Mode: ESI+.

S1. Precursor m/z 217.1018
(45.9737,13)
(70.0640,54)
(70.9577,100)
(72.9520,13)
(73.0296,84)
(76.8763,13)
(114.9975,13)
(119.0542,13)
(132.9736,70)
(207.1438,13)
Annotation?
Likely inorganic or metal-containing ion. A better scan would help confirm this. Confidence 0.78. tR 1440 s. Collision energy 20.

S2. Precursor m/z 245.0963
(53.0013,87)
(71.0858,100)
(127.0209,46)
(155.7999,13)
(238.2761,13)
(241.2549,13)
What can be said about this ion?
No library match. Tentative formulas, best first: C15H17OS+ 0.42. Small ions: 71.0858 C5H11+. tR 1440 s. Collision energy 20.

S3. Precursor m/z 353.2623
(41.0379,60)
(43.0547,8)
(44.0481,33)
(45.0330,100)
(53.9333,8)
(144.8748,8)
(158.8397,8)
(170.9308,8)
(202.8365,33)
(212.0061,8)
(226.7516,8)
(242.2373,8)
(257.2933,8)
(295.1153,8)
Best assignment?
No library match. Tentative formulas, best first: C20H37N2OS+ 0.09. Small ions: 45.0330 C2H5O+, 44.0481 C2H6N+, 41.0379 C3H5+. tR 1440 s. Collision energy 20.

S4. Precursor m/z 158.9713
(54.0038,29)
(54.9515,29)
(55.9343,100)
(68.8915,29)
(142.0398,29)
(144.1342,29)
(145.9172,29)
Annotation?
Likely inorganic or metal-containing ion. Confidence 0.65. tR 1440 s. Collision energy 20.

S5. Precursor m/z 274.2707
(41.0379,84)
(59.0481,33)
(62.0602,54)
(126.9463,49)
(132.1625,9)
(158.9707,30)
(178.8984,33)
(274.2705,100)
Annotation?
Best ion formula, uncertain: C16H36NO2+. Another ion of the same compound would help confirm this. Confidence 0.55. tR 1441 s. Collision energy 20.

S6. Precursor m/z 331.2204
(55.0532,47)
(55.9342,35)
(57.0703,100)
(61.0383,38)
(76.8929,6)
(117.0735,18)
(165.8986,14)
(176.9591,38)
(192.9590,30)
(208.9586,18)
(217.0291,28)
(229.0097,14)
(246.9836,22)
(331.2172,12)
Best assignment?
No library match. No confident formula. Small ions: 57.0703 C4H9+, 55.0532 C4H7+. tR 1441 s. Collision energy 20.

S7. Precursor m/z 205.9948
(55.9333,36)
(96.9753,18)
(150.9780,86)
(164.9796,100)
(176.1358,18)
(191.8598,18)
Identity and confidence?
Likely inorganic or metal-containing ion. Confidence 0.65. tR 1441 s. Collision energy 20.

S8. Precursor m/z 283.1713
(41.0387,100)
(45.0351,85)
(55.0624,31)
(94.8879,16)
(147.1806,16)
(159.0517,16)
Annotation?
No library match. No confident formula. Small ions: 45.0351 C2H5O+, 41.0387 C3H5+. tR 1442 s. Collision energy 20.

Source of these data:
Sample origin: Homo sapiens
MS platform: Bruker TIMS tof MS
Study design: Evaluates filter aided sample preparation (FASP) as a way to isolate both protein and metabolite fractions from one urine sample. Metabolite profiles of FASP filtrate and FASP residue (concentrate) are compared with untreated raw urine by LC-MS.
Sample metadata: extract: FASP filtrate; material: urine; factor: Metabolite peak Area; sample source: Urine; chromatography: Reversed phase; Bruker Intensity Solo 1.8 C18-2 (2.1 × 100 mm 1.8 μm 90 Å)
Title: Evaluation of FASP protocol for a mass spectrometry based multiomics analysis of urine sample
Accession: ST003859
